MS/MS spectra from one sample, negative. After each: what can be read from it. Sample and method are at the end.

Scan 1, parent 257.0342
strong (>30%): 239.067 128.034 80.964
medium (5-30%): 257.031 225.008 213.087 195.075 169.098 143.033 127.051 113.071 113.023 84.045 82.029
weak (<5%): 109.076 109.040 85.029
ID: Low-mass fragments fit 128.034 C5H6NO3-, 113.071 C5H9N2O-, 113.023 C5H5O3-, 84.045 C4H6NO-, 82.029 C4H4NO-. No confident formula. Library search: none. The spectrum may be mixed. tR 0.6 min. Energy setting: 40.

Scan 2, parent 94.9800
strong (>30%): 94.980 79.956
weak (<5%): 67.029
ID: [M-H]- of CH4O3S; best candidate, uncertain: Methanesulfonic acid, CS(=O)(=O)O. tR 0.6 min. Energy setting: 40.
Structure candidates for CH4O3S [M-H]-, most likely first: Methanesulfonic acid, CS(=O)(=O)O 60%; something else 40%

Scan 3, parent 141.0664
strong (>30%): 141.066 [precursor]
medium (5-30%): 113.071 [C5H9N2O- loss of CO] 113.034 [C4H5N2O2- loss of C2H4] 112.027 111.055 [C5H7N2O- loss of CH2O] 85.040 [C3H5N2O- loss of C3H4O] 84.044 [C4H6NO- loss of C2H3NO] 82.029 [C4H4NO- loss of C2H5NO]
weak (<5%): 98.060 [C5H8NO- loss of HNCO] 98.024 [C4H4NO2- loss of C2H5N] 96.007 [C4H2NO2- loss of C2H7N] 86.011 70.028 [C3H4NO- loss of C3H5NO] 69.033 [C4H5O- loss of C2H4N2O]
ID: [M-H]- of C6H10N2O2; best candidate, uncertain: N-methyl-5-oxopyrrolidine-2-carboxamide, CNC(=O)C1CCC(=O)N1. Class: Carboxylic acids and derivatives. tR 0.7 min. Energy setting: 40.
Structure candidates for C6H10N2O2 [M-H]-, most likely first: N-methyl-5-oxopyrrolidine-2-carboxamide, CNC(=O)C1CCC(=O)N1 56%; something else 44%

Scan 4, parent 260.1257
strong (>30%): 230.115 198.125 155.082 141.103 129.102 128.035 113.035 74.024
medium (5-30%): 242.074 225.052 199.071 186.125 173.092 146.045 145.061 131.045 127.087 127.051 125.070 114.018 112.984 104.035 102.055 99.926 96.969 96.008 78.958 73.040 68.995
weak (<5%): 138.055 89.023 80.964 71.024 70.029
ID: Mass differences fit CH2O to 230.115, C2H2O3 to 186.125. Low-mass fragments fit 141.103 C7H13N2O-, 114.018 C4H4NO3-, 104.035 C3H6NO3-, 102.055 C4H8NO2-, 96.008 C4H2NO2-, 74.024 C2H4NO2-, 73.040 C2H5N2O-. No confident formula. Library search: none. tR 0.6 min. Energy setting: 40.

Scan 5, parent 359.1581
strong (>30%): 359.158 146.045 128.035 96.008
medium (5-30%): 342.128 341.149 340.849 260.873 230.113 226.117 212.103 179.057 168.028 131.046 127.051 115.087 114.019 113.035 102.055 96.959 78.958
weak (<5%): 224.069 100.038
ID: Mass differences fit C5H7NO3 to 230.113. Candidate ion formulas, none certain: C12H28N2O8P- (score 0.64, explains 83%); C14H23N4O7- (score 0.14, explains 78%); C15H19N8O3- (score 0.13, explains 78%). If C12H28N2O8P-: assigned ions: 342.128 C12H25NO8P-, 230.113 C7H21NO5P-, 224.069 C7H15NO5P-, 212.103 C7H19NO4P-, 179.057 C5H12N2O3P-, 168.028 C7H6NO4-, 146.045 C5H8NO4-, 131.046 C4H7N2O3-, 128.035 C5H6NO3-, 115.087 C5H11N2O-, 114.019 C4H4NO3-, 102.055 C4H8NO2-, 100.038 C4H6NO2-, 96.008 C4H2NO2-, 78.958 O3P-. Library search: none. tR 0.7 min. Energy setting: 40.

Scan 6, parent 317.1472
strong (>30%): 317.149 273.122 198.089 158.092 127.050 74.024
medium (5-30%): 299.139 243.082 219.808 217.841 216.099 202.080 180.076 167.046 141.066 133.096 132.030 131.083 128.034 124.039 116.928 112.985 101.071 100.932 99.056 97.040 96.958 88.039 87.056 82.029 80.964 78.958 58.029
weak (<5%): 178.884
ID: Low-mass fragments fit 133.096 C5H13N2O2-, 128.034 C5H6NO3-, 101.071 C4H9N2O-, 99.056 C4H7N2O-, 97.040 C4H5N2O-, 88.039 C3H6NO2-, 87.056 C3H7N2O-, 82.029 C4H4NO-, 74.024 C2H4NO2-, 58.029 C2H4NO-. Candidate ion formulas, none certain: C10H26N2O7P- (score 0.24, explains 80%); C12H21N4O6- (score 0.24, explains 82%). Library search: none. tR 0.7 min. Energy setting: 40.

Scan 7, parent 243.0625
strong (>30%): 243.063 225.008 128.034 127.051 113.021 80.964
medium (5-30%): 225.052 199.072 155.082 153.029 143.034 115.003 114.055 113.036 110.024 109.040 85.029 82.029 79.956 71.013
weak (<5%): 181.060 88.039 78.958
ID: Mass differences fit CO2 to 199.072. Low-mass fragments fit 128.034 C5H6NO3-, 115.003 C4H3O4-, 114.055 C5H8NO2-, 110.024 C5H4NO2-, 85.029 C4H5O2-, 82.029 C4H4NO-, 71.013 C3H3O2-. No confident formula. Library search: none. tR 0.6 min. Energy setting: 40.

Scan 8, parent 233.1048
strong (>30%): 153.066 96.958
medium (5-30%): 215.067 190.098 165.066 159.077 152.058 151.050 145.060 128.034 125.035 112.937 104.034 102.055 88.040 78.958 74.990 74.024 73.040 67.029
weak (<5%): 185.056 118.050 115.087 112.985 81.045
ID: Low-mass fragments fit 102.055 C4H8NO2-, 88.040 C3H6NO2-, 74.024 C2H4NO2-, 73.040 C2H5N2O-, 67.029 C3H3N2-. No confident formula. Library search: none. tR 0.7 min. Energy setting: 40.
